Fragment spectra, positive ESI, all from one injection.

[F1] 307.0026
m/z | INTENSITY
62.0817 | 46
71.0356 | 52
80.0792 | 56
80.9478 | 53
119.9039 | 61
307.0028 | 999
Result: The ion is C10H9ClN4NaO2S+. Another ion of the same compound would help confirm this. It comes off at 166 s.

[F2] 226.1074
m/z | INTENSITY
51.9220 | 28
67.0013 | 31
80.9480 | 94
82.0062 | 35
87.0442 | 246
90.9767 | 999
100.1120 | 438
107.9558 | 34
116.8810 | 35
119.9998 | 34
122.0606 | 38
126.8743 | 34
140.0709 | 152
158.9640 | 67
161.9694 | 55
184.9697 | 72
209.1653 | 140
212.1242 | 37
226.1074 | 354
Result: The ion is C11H16NO4+. This scan alone may not settle the call. It comes off at 16 s.

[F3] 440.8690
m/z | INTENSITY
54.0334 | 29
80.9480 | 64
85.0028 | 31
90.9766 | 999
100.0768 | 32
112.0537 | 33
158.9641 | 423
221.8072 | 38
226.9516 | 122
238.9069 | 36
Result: Likely inorganic or metal-containing ion. Confidence 0.80. It comes off at 364 s.

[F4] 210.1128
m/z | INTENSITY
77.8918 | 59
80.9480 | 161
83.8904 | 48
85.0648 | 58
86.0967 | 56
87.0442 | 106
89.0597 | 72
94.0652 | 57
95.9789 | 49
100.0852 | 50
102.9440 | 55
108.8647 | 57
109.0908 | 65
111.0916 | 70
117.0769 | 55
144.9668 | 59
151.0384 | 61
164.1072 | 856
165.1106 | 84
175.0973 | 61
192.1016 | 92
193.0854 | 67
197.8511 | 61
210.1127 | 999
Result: Likely formula C11H15NO3 ([M+H]+, ion C11H16NO3+). Confidence 0.83. It comes off at 20 s.
Fragment ions: 85.0648 C5H9O+; 86.0967 C5H12N+; 87.0442 C4H7O2+; 94.0652 C6H8N+; 151.0384 C8H7O3+ loss of C3H9N; 164.1072 C10H14NO+ loss of CH2O2; 192.1016 C11H14NO2+ loss of H2O; 193.0854 C11H13O3+ loss of NH3; 210.1127 precursor

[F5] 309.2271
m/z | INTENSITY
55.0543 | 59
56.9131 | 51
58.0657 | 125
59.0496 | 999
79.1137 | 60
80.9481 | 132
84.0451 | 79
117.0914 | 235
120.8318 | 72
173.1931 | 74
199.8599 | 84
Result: [M+H]+ of C15H32O6; best candidate, uncertain: PPG (5), CC(O)COC(C)COC(C)COC(C)COC(C)CO. Class: Organooxygen compounds. Confidence 0.63. It comes off at 185 s.
Candidates for C15H32O6 [M+H]+, with the chance of each: 0.63 PPG (5), CC(O)COC(C)COC(C)COC(C)COC(C)CO; 0.05 CC(O)COCC(C)OC(C)COCC(C)OC(C)CO; 0.32 something else
Fragment ions: 55.0543 C4H7+; 59.0496 C3H7O+; 117.0914 C6H13O2+

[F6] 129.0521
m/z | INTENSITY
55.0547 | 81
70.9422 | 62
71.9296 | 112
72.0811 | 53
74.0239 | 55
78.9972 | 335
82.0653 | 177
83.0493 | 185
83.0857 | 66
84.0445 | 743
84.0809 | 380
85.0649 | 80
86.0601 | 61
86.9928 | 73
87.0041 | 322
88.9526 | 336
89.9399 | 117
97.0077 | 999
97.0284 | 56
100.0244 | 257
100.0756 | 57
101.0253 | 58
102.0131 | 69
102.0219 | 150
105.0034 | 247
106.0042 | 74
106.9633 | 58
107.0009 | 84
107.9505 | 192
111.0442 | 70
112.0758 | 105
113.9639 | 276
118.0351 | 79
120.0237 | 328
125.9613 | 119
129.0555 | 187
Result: Precursor loses C3H6 to 87.0041. By mass alone: 84.0445 C4H6NO+, 74.0239 C2H4NO2+. Commonly read as 84.0445 (glutamate or glutamine fragment), though other structures fit. It comes off at 19 s.

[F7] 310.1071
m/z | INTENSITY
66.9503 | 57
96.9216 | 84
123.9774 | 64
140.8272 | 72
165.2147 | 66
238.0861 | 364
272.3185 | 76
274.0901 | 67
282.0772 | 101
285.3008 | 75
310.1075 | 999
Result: Ion formula probably C18H16NO4+. It comes off at 144 s.

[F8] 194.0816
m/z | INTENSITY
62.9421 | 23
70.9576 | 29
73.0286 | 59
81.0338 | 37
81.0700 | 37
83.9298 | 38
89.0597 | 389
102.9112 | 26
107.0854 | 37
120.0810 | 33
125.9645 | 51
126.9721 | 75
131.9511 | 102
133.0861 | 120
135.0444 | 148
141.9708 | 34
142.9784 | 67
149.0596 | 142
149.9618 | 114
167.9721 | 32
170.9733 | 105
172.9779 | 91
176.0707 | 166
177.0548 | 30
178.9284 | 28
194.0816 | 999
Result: Precursor loses H2O to 176.0707, CH3NO to 149.0596. Candidate ion formulas, none certain: C10H12NO3+, score 0.71. If right, neutral C10H11NO3, [M+H]+. Under C10H12NO3+: assigned ions: 177.0548 C10H9O3+, 176.0707 C10H10NO2+, 149.0596 C9H9O2+, 135.0444 C8H7O2+, 120.0810 C8H10N+, 107.0854 C8H11+, 89.0597 C4H9O2+, 81.0700 C6H9+, 81.0338 C5H5O+, 73.0286 C3H5O2+. It comes off at 35 s.

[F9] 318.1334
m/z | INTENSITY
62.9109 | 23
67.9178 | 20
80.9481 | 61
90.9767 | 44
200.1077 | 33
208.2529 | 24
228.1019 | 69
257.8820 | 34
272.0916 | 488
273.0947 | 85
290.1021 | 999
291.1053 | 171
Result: Likely formula C17H19NO5 ([M+H]+, ion C17H20NO5+). Confidence 0.87. It comes off at 224 s.
Fragment ions: 228.1019 C14H14NO2+ loss of C3H6O3; 272.0916 C15H14NO4+ loss of C2H6O; 290.1021 C15H16NO5+ loss of C2H4

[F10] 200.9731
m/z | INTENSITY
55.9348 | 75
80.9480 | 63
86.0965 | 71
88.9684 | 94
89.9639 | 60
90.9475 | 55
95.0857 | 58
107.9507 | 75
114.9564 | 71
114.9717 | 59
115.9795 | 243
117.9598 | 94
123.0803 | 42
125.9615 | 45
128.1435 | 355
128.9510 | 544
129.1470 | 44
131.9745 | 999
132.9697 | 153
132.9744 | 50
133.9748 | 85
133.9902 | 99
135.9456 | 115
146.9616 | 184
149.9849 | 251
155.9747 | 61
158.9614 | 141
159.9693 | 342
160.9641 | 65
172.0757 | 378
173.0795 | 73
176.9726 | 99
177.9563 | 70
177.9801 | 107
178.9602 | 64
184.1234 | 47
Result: Likely inorganic or metal-containing ion. Confidence 0.80. It comes off at 504 s.

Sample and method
Organism: Mus musculus
Instrument: Q Exactive
Preparation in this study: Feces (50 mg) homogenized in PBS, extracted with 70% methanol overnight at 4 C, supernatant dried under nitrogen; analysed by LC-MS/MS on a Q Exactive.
Material: feces
Data set: Mono-Colonized GF Reporter Mice
